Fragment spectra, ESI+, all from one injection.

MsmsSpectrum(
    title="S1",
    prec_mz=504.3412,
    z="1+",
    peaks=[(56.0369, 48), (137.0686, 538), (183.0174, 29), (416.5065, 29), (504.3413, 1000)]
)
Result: Ion C26H47N3NaO5+, likely [M+Na]+ of C26H47N3O5; structure open. Another ion of the same compound would help confirm this. Confidence 0.76. RT 5.8 min.
Fragment ions: 504.3413 C26H47N3NaO5+ (precursor); 137.0686 C5H10N2NaO+

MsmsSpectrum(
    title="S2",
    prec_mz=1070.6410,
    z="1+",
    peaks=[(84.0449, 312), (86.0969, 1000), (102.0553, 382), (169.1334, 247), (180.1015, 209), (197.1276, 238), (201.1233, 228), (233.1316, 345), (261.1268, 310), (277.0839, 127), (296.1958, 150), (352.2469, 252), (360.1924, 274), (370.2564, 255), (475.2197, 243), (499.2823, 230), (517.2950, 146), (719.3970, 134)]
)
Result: Ion C52H92N7O14S+, likely [M+H]+ of C52H91N7O14S; structure open. This scan alone may not settle the call. Confidence 0.74. RT 6.0 min.
Fragment ions: 352.2469 C16H30N7O2+; 277.0839 C14H9N6O+; 261.1268 C11H21N2O3S+; 233.1316 C10H21N2O2S+; 201.1233 C9H17N2O3+; 197.1276 C8H15N5O+•; 180.1015 C10H14NO2+; 169.1334 C9H17N2O+; 102.0553 C4H8NO2+; 86.0969 C5H12N+; 84.0449 C4H6NO+

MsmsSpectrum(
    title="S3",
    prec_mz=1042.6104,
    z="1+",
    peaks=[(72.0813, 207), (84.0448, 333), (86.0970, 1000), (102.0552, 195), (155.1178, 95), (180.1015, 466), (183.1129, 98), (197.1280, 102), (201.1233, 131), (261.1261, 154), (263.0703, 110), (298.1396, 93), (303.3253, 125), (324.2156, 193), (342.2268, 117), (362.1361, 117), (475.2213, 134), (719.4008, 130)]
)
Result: Small ions: 155.1178 C8H15N2O+, 102.0552 C4H8NO2+, 86.0970 C5H12N+, 84.0448 C4H6NO+, 72.0813 C4H10N+. Commonly read as 86.0970 (leucine or isoleucine immonium), 84.0448 (glutamate or glutamine fragment), though other structures fit. No formula scored well. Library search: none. RT 5.7 min.

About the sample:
Organisms in the study include: Botrytis cinerea, Bacillus subtilis
Acquired on: Q Exactive HF
Preparation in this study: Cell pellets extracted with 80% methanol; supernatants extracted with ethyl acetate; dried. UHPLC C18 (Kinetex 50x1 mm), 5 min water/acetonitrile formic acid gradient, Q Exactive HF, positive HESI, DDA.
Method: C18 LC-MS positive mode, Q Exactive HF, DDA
Data set: Botrytis-Bacillus - Interaction
MassIVE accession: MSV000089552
